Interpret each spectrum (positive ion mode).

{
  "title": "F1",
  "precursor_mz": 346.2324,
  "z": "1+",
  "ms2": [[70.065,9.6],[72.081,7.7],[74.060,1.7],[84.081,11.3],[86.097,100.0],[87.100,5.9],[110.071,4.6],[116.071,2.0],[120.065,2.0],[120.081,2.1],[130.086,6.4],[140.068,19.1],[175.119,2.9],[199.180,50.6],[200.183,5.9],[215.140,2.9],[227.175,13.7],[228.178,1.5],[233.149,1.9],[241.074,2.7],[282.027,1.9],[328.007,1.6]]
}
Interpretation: [M+H]+ of C16H31N3O5; a weak lead is Leu-Leu-Thr, CC(C)CC(N)C(=O)NC(CC(C)C)C(=O)NC(C(=O)O)C(C)O or something close to it. Observed at 1.5 min.
Peak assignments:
m/z 70.065 C4H8N+
m/z 72.081 C4H10N+
m/z 84.081 C5H10N+
m/z 86.097 C5H12N+
m/z 110.071 C5H8N3+
m/z 130.086 C6H12NO2+
m/z 199.180 C11H23N2O+
m/z 227.175 C12H23N2O2+

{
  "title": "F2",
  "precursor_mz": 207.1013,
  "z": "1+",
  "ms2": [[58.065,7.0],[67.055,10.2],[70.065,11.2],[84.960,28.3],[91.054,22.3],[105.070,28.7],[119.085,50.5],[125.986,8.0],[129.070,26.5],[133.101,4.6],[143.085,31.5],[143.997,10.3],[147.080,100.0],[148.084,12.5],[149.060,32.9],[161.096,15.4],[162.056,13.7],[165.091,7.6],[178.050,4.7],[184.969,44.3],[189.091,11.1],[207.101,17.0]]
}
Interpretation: Precursor loses H2O to 189.091, CH2O2 to 161.096, C2H4O2 to 147.080, CH2O2 + H2O to 143.085. Fragments with one fitting formula: 143.085 C11H11+, 129.070 C10H9+, 119.085 C9H11+, 105.070 C8H9+, 91.054 C7H7+, 70.065 C4H8N+, 67.055 C5H7+, 58.065 C3H8N+. Commonly read as 91.054 (benzyl or tropylium), though other structures fit. Observed at 1.3 min.

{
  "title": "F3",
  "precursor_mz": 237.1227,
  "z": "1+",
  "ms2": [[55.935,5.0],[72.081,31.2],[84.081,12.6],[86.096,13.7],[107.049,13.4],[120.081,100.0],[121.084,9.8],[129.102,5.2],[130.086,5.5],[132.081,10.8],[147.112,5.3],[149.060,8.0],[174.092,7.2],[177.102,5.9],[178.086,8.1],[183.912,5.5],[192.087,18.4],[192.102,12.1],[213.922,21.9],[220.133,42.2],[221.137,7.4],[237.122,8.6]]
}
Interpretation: Likely formula C12H16N2O3 ([M+H]+, ion C12H17N2O3+). Observed at 0.6 min.
Peak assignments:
m/z 72.081 C4H10N+
m/z 84.081 C5H10N+
m/z 86.096 C5H12N+
m/z 107.049 C7H7O+
m/z 120.081 C8H10N+
m/z 129.102 C6H13N2O+
m/z 130.086 C6H12NO2+
m/z 132.081 C9H10N+
m/z 149.060 C9H9O2+ loss of C3H8N2O
m/z 174.092 C11H12NO+ loss of CH5NO2
m/z 177.102 C10H13N2O+ loss of C2H4O2
m/z 178.086 C10H12NO2+ loss of C2H5NO
m/z 192.102 C11H14NO2+ loss of CH3NO
m/z 237.122 C12H17N2O3+ (precursor)

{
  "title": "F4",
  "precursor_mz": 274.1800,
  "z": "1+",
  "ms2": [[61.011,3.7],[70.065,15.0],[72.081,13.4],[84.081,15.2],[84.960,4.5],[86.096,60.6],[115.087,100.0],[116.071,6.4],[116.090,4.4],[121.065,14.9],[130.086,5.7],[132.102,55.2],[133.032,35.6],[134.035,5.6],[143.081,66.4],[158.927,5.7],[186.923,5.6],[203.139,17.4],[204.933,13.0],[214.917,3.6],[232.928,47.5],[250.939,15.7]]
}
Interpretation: Fragments with one fitting formula: 116.071 C5H10NO2+, 86.096 C5H12N+, 84.081 C5H10N+, 72.081 C4H10N+, 70.065 C4H8N+. Commonly read as 86.096 (leucine or isoleucine immonium), 84.081 (lysine or pipecolate immonium), 70.065 (proline immonium), though other structures fit. Observed at 0.9 min.

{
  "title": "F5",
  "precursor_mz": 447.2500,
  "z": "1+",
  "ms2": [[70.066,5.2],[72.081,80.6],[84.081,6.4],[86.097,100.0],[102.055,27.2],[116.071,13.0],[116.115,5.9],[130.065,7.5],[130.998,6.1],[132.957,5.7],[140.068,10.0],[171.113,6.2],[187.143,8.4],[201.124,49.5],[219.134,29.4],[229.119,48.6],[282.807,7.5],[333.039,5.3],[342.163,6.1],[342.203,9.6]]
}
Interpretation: Ranked ion formulas (unconfirmed): C24H35N2O6+ 0.09. Fragments with one fitting formula: 130.065 C9H8N+, 116.071 C5H10NO2+, 102.055 C4H8NO2+, 86.097 C5H12N+, 84.081 C5H10N+, 72.081 C4H10N+, 70.066 C4H8N+. Commonly read as 86.097 (leucine or isoleucine immonium), though other structures fit. Observed at 1.2 min.

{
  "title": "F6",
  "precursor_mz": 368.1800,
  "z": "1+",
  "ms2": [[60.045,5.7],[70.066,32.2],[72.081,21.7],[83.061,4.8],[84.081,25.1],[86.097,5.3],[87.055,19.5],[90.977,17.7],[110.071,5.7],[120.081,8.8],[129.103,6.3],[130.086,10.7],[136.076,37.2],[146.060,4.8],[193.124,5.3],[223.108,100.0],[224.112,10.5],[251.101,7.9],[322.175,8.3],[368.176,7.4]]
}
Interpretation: [M+H]+ of C17H25N3O6; a weak lead is Ser-Tyr-Val, CC(C)C(NC(=O)C(Cc1ccc(O)cc1)NC(=O)C(N)CO)C(=O)O or something close to it. Observed at 1.3 min.
Possible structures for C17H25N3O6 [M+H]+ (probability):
0.65 Ser-Tyr-Val, CC(C)C(NC(=O)C(Cc1ccc(O)cc1)NC(=O)C(N)CO)C(=O)O
0.05 Tyr-Ser-Val, CC(C)C(NC(=O)C(CO)NC(=O)C(N)Cc1ccc(O)cc1)C(=O)O
0.30 not listed
Peak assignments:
m/z 60.045 C2H6NO+
m/z 70.066 C4H8N+
m/z 72.081 C4H10N+
m/z 83.061 C4H7N2+
m/z 84.081 C5H10N+
m/z 86.097 C5H12N+
m/z 87.055 C3H7N2O+
m/z 110.071 C5H8N3+
m/z 120.081 C8H10N+
m/z 129.103 C6H13N2O+
m/z 130.086 C6H12NO2+
m/z 136.076 C8H10NO+
m/z 146.060 C9H8NO+
m/z 193.124 C12H17O2+
m/z 223.108 C11H15N2O3+
m/z 251.101 C12H15N2O4+
m/z 322.175 C16H24N3O4+ loss of CH2O2

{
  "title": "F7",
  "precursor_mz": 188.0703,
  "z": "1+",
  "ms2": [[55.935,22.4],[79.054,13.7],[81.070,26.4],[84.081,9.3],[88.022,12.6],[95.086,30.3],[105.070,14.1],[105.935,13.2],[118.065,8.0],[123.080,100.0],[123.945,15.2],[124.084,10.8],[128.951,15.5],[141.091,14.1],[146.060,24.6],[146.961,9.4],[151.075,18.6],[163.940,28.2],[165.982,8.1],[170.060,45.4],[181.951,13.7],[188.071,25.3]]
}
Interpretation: Composition C11H10NO2+; not identified further. May be an in-source fragment. Much of the strong signal is not assigned to this ion. Observed at 1.5 min.

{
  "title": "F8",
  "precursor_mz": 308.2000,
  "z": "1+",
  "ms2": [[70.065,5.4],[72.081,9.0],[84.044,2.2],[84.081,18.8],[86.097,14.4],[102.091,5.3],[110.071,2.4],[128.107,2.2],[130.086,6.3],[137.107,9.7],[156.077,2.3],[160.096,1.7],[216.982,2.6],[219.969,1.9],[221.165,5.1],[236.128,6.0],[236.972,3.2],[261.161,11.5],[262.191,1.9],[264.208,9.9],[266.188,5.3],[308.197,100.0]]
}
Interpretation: Fragments with one fitting formula: 86.097 C5H12N+, 84.081 C5H10N+, 84.044 C4H6NO+, 72.081 C4H10N+, 70.065 C4H8N+. Commonly read as 86.097 (leucine or isoleucine immonium), 84.081 (lysine or pipecolate immonium), 70.065 (proline immonium), though other structures fit. Observed at 0.7 min.

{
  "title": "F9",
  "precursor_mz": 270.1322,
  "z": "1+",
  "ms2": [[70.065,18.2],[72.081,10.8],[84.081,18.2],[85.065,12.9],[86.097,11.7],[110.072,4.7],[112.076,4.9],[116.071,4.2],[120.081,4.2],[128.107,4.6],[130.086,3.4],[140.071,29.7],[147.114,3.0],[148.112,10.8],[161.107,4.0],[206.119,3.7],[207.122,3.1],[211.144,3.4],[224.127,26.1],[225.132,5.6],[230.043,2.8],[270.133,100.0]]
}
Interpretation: Best ion formula, uncertain: C13H20NO5+. This scan alone may not settle the call. Observed at 0.7 min.
Peak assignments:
m/z 70.065 C4H8N+
m/z 72.081 C4H10N+
m/z 84.081 C5H10N+
m/z 85.065 C5H9O+
m/z 86.097 C5H12N+
m/z 112.076 C6H10NO+
m/z 116.071 C5H10NO2+
m/z 120.081 C8H10N+
m/z 128.107 C7H14NO+
m/z 130.086 C6H12NO2+
m/z 140.071 C7H10NO2+
m/z 148.112 C10H14N+
m/z 206.119 C12H16NO2+ loss of CH2O2 + H2O
m/z 224.127 C12H18NO3+ loss of CH2O2
m/z 270.133 C13H20NO5+ (precursor)

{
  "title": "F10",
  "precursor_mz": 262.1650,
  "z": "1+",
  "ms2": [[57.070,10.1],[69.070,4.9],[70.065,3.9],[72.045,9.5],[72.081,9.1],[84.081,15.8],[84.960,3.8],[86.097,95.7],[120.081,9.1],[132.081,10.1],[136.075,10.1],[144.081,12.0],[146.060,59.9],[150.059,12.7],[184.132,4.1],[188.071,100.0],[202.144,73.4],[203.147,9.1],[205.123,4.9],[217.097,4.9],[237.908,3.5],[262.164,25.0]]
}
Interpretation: Composition C12H24NO5+; not identified further. This scan alone may not settle the call. Observed at 1.0 min.
Peak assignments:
m/z 57.070 C4H9+
m/z 69.070 C5H9+
m/z 72.045 C3H6NO+
m/z 72.081 C4H10N+
m/z 84.081 C5H10N+
m/z 86.097 C5H12N+
m/z 120.081 C8H10N+
m/z 132.081 C9H10N+
m/z 136.075 C8H10NO+
m/z 144.081 C10H10N+
m/z 146.060 C9H8NO+
m/z 184.132 C10H18NO2+ loss of C2H6O3
m/z 202.144 C10H20NO3+ loss of C2H4O2
m/z 262.164 C12H24NO5+ (precursor)

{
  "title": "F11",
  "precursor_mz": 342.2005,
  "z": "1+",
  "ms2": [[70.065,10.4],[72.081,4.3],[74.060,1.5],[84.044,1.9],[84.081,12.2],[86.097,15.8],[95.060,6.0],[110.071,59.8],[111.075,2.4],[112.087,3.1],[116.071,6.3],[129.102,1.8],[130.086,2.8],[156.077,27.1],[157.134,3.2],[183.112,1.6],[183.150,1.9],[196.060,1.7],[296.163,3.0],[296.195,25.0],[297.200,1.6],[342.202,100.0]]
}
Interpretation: Ranked ion formulas (unconfirmed): C16H28N3O5+ 0.35. Precursor loses CH2O2 to 296.195. Fragments with one fitting formula: 157.134 C8H17N2O+, 116.071 C5H10NO2+, 95.060 C5H7N2+, 86.097 C5H12N+, 84.081 C5H10N+, 72.081 C4H10N+, 70.065 C4H8N+. Commonly read as 86.097 (leucine or isoleucine immonium), 84.081 (lysine or pipecolate immonium), 70.065 (proline immonium), though other structures fit. Observed at 0.6 min.

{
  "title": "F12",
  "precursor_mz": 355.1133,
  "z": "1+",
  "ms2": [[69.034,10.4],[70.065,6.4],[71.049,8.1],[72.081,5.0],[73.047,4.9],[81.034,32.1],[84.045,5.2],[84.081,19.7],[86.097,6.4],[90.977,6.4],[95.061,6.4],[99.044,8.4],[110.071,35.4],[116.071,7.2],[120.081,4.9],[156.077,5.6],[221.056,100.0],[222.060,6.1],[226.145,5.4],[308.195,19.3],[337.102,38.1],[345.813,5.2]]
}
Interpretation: Ranked ion formulas (unconfirmed): C13H20N2NaO8+ 0.13. Precursor loses H2O to 337.102. Fragments with one fitting formula: 116.071 C5H10NO2+, 95.061 C5H7N2+, 86.097 C5H12N+, 84.081 C5H10N+, 84.045 C4H6NO+, 81.034 C5H5O+, 72.081 C4H10N+, 70.065 C4H8N+. Commonly read as 84.081 (lysine or pipecolate immonium), though other structures fit. Observed at 1.1 min.

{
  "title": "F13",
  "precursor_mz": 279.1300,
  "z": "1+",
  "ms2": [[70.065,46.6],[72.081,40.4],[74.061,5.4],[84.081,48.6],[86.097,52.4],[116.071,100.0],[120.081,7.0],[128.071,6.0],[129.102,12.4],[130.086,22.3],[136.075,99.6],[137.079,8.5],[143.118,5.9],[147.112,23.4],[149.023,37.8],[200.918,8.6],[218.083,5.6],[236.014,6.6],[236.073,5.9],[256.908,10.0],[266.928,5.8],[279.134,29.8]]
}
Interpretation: Ranked ion formulas (unconfirmed): C9H19N4O6+ 0.21. Fragments with one fitting formula: 147.112 C6H15N2O2+, 120.081 C8H10N+, 116.071 C5H10NO2+, 86.097 C5H12N+, 84.081 C5H10N+, 74.061 C3H8NO+, 72.081 C4H10N+, 70.065 C4H8N+. Commonly read as 86.097 (leucine or isoleucine immonium), 84.081 (lysine or pipecolate immonium), 70.065 (proline immonium), though other structures fit. Observed at 0.7 min.

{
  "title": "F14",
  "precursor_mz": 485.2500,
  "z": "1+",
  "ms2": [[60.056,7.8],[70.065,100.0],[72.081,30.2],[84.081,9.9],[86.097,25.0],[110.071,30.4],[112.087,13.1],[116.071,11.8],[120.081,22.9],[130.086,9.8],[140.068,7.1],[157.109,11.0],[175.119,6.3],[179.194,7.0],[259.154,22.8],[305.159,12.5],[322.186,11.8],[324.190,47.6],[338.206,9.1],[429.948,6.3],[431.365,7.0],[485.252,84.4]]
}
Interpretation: [M+H]+ of C24H32N6O5; probably Arg-Phe-Tyr, NC(N)=NCCCC(N)C(=O)NC(Cc1ccccc1)C(=O)NC(Cc1ccc(O)cc1)C(=O)O or a near isomer. Observed at 1.6 min.
Possible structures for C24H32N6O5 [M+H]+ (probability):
0.72 Arg-Phe-Tyr, NC(N)=NCCCC(N)C(=O)NC(Cc1ccccc1)C(=O)NC(Cc1ccc(O)cc1)C(=O)O
0.28 not listed
Peak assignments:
m/z 70.065 C4H8N+
m/z 72.081 C4H10N+
m/z 84.081 C5H10N+
m/z 86.097 C5H12N+
m/z 110.071 C5H8N3+
m/z 112.087 C5H10N3+
m/z 116.071 C5H10NO2+
m/z 120.081 C8H10N+
m/z 130.086 C6H12NO2+
m/z 157.109 C6H13N4O+
m/z 175.119 C6H15N4O2+
m/z 322.186 C15H24N5O3+
m/z 324.190 C16H26N3O4+
m/z 485.252 C24H33N6O5+ (precursor)

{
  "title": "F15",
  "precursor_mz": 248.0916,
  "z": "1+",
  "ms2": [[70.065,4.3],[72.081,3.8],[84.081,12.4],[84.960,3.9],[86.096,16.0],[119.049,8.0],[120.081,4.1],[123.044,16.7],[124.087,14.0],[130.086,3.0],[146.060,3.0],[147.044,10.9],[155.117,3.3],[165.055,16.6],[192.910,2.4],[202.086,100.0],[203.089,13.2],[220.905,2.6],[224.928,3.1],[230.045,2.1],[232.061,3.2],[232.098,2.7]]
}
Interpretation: Likely formula C13H13NO4 ([M+H]+, ion C13H14NO4+). Observed at 1.2 min.
Possible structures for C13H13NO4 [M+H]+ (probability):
0.40 2-(but-2-ynoylamino)-3-(4-hydroxyphenyl)propanoic acid, CC#CC(=O)NC(Cc1ccc(O)cc1)C(=O)O
0.60 not listed
Peak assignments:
m/z 70.065 C4H8N+
m/z 84.081 C5H10N+
m/z 119.049 C8H7O+
m/z 120.081 C8H10N+
m/z 123.044 C7H7O2+
m/z 147.044 C9H7O2+
m/z 165.055 C9H9O3+ loss of C4H5NO
m/z 202.086 C12H12NO2+ loss of CH2O2

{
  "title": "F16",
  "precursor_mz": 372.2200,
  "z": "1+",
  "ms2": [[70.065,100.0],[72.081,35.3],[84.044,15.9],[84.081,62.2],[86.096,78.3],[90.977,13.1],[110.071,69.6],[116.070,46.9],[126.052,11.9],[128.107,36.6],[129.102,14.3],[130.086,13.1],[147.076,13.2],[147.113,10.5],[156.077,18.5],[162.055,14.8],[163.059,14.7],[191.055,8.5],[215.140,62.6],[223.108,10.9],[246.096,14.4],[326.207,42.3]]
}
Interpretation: Fragments with one fitting formula: 147.113 C6H15N2O2+, 147.076 C5H11N2O3+, 116.070 C5H10NO2+, 86.096 C5H12N+, 84.081 C5H10N+, 84.044 C4H6NO+, 72.081 C4H10N+, 70.065 C4H8N+. Commonly read as 86.096 (leucine or isoleucine immonium), 84.081 (lysine or pipecolate immonium), 84.044 (glutamate or glutamine fragment), though other structures fit. Observed at 0.7 min.

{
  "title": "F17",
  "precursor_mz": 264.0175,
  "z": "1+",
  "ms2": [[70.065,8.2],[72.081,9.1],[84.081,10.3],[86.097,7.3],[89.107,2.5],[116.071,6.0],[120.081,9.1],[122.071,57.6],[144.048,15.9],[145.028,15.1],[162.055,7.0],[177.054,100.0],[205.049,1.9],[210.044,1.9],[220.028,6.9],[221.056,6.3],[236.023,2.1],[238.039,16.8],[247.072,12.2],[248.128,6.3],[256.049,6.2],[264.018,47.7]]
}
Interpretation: Fragments with one fitting formula: 70.065 C4H8N+. Observed at 1.5 min.

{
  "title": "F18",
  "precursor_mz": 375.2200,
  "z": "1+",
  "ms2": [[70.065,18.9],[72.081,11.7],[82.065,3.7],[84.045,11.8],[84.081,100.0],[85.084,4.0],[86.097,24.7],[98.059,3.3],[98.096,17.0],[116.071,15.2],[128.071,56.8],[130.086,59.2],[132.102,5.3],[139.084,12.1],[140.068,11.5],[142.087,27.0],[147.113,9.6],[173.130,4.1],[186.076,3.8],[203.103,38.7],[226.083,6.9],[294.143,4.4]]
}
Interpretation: Fragments with one fitting formula: 116.071 C5H10NO2+, 98.096 C6H12N+, 86.097 C5H12N+, 84.081 C5H10N+, 84.045 C4H6NO+, 72.081 C4H10N+, 70.065 C4H8N+. Commonly read as 86.097 (leucine or isoleucine immonium), 84.081 (lysine or pipecolate immonium), 70.065 (proline immonium), though other structures fit. Observed at 0.7 min.

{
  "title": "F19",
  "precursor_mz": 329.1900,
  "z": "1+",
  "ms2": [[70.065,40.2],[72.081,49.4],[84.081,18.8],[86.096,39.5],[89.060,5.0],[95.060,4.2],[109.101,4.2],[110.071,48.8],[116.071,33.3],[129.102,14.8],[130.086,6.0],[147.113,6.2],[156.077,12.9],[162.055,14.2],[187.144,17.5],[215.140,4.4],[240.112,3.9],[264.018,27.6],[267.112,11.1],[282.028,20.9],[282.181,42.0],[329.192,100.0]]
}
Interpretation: Fragments with one fitting formula: 116.071 C5H10NO2+, 109.101 C8H13+, 95.060 C5H7N2+, 89.060 C4H9O2+, 86.096 C5H12N+, 84.081 C5H10N+, 72.081 C4H10N+, 70.065 C4H8N+. Commonly read as 86.096 (leucine or isoleucine immonium), 84.081 (lysine or pipecolate immonium), 70.065 (proline immonium), though other structures fit. Observed at 1.5 min.

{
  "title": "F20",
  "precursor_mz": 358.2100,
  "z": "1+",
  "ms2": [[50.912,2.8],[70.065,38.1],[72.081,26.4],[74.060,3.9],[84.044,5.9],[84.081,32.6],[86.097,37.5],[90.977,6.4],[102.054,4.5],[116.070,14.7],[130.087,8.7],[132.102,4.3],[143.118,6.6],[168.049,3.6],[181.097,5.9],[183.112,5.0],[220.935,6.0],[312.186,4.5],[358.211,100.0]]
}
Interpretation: Likely formula C18H29N3O3 ([M+Na]+, ion C18H29N3NaO3+). Another ion of the same compound would help confirm this. Observed at 1.4 min.
Peak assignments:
m/z 70.065 C4H8N+
m/z 72.081 C4H10N+
m/z 74.060 C3H8NO+
m/z 84.044 C4H6NO+
m/z 84.081 C5H10N+
m/z 86.097 C5H12N+
m/z 102.054 C4H8NO2+
m/z 116.070 C5H10NO2+
m/z 130.087 C6H12NO2+
m/z 132.102 C6H14NO2+
m/z 143.118 C7H15N2O+
m/z 181.097 C9H13N2O2+
m/z 183.112 C9H15N2O2+
m/z 358.211 C18H29N3NaO3+ (precursor)

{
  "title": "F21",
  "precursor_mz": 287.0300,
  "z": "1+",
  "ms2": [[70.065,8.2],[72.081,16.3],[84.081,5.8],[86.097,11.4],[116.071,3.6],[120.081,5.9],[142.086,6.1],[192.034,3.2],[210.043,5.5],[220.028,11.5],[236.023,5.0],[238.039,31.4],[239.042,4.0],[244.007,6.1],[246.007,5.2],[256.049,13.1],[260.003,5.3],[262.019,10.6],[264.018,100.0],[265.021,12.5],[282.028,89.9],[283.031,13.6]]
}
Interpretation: Fragments with one fitting formula: 86.097 C5H12N+, 84.081 C5H10N+, 72.081 C4H10N+, 70.065 C4H8N+. Observed at 1.5 min.

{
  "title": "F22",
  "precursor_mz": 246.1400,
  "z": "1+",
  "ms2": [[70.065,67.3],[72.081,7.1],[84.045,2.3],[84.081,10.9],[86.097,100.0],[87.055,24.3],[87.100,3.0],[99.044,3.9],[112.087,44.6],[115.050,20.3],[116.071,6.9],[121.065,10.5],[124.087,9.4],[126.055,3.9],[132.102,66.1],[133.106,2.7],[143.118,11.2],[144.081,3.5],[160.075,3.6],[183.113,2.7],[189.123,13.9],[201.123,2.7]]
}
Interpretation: Fragments with one fitting formula: 87.055 C3H7N2O+. Observed at 0.7 min.

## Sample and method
Organism: Mus musculus
Acquired on: Q Exactive
Preparation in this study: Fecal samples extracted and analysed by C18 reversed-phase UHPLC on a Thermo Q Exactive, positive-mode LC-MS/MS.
Time: before sleep disruption
Latitude and longitude as deposited: 42.06 N, 87.67 W
Strain: C57BL/6N
Medium: regular chow diet
Treatment: control (no sleep disruption)
Material: feces
Method: C18 RP UHPLC, Q Exactive, positive mode
Title: ONR MouseStudy
